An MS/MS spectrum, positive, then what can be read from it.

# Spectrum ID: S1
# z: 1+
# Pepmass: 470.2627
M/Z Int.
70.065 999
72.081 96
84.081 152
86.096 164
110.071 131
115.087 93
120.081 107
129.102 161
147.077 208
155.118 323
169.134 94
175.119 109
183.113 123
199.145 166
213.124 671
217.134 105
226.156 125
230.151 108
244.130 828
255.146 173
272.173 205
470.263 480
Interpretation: C21H36N5O7+; most likely C21H35N5O7 as [M+H]+. No structure assigned. This scan alone may not settle the call. Observed at 2.7 min.
Annotated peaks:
  70.065 C4H8N+
  72.081 C4H10N+
  84.081 C5H10N+
  86.096 C5H12N+
  110.071 C5H8N3+
  115.087 C5H11N2O+
  120.081 C8H10N+
  129.102 C6H13N2O+
  147.077 C5H11N2O3+
  155.118 C8H15N2O+
  169.134 C9H17N2O+
  175.119 C6H15N4O2+
  183.113 C9H15N2O2+
  199.145 C10H19N2O2+
  213.124 C10H17N2O3+
  217.134 C13H17N2O+
  226.156 C11H20N3O2+
  230.151 C10H20N3O3+
  244.130 C10H18N3O4+
  255.146 C11H19N4O3+
  470.263 C21H36N5O7+ precursor

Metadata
Sample origin: Escherichia coli
Acquired on: Orbitrap ID-X
Preparation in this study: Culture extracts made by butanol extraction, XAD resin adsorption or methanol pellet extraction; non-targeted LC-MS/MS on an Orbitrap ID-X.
Method: Orbitrap ID-X LC-MS/MS
Extract: XAD resin
Data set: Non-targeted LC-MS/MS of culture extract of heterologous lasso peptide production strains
